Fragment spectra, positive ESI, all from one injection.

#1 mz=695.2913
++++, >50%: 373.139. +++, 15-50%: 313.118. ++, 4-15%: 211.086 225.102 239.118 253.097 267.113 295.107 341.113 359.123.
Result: Likely formula C35H42N4O11 ([M+H]+, ion C35H43N4O11+). Class: Tetrapyrroles and derivatives. Collision energy 27.5.
Annotated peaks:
- 211.086 = C13H11N2O+
- 225.102 = C14H13N2O+
- 239.118 = C15H15N2O+
- 253.097 = C15H13N2O2+
- 267.113 = C16H15N2O2+
- 295.107 = C17H15N2O3+
- 313.118 = C17H17N2O4+
- 341.113 = C18H17N2O5+
- 359.123 = C18H19N2O6+
- 373.139 = C19H21N2O6+

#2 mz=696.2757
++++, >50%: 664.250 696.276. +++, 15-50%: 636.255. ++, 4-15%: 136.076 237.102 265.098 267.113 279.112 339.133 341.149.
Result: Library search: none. Candidate ion formulas, none certain: C35H42N3O12+ 0.15. Precursor loses CH4O to 664.250, C2H4O2 to 636.255. Small ions: 136.076 C8H10NO+. Collision energy 27.5.

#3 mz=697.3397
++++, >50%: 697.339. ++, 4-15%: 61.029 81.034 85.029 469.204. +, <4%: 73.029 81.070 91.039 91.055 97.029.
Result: Tentatively the lipid MGDG 24:4;O4 (C33H54O14, [M+Na]+). Collision energy 27.5.
Annotated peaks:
- 61.029 = C2H5O2+
- 73.029 = C3H5O2+
- 81.034 = C5H5O+
- 81.070 = C6H9+
- 85.029 = C4H5O2+
- 91.039 = C3H7O3+
- 91.055 = C7H7+
- 97.029 = C5H5O2+
- 469.204 = C21H34NaO10+
- 697.339 = C33H54NaO14+ precursor

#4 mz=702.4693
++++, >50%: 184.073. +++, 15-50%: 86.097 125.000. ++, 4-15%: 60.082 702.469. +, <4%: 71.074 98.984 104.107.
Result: Tentative composition C37H69NO9P+. Collision energy 27.5.
Annotated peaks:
- 60.082 = C3H10N+
- 86.097 = C5H12N+
- 125.000 = C2H6O4P+
- 184.073 = C5H15NO4P+
- 702.469 = C37H69NO9P+ precursor

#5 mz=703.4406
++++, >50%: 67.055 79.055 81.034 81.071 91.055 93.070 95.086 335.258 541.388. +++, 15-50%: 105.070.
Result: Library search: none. No formula scored well. Precursor loses C6H10O5 to 541.388. Small ions: 105.070 C8H9+, 95.086 C7H11+, 93.070 C7H9+, 91.055 C7H7+, 81.034 C5H5O+. Possible markers: 91.055 (benzyl or tropylium). Collision energy 27.5.

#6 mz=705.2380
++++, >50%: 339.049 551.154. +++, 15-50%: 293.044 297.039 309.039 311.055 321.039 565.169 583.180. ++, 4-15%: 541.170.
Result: Likely formula C34H40O16 ([M+H]+, ion C34H41O16+). Collision energy 27.5.
Annotated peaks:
- 293.044 = C17H9O5+
- 297.039 = C16H9O6+
- 309.039 = C17H9O6+
- 311.055 = C17H11O6+
- 339.049 = C18H11O7+
- 541.170 = C28H29O11+ (loss of C6H12O5)
- 583.180 = C30H31O12+ (loss of C4H10O4)

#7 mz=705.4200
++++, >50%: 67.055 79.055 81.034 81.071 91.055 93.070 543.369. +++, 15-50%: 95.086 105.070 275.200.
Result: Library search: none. No formula scored well. Precursor loses C6H10O5 to 543.369. Small ions: 105.070 C8H9+, 95.086 C7H11+, 93.070 C7H9+, 91.055 C7H7+, 79.055 C6H7+. Possible markers: 91.055 (benzyl or tropylium). Collision energy 27.5.

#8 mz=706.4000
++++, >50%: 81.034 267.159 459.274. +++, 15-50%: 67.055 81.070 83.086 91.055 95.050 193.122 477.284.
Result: Likely formula C34H56O14 ([M+NH4]+, ion C34H60NO14+). Collision energy 27.5.
Annotated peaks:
- 67.055 = C5H7+
- 81.034 = C5H5O+
- 81.070 = C6H9+
- 83.086 = C6H11+
- 91.055 = C7H7+
- 95.050 = C6H7O+
- 193.122 = C12H17O2+
- 267.159 = C15H23O4+
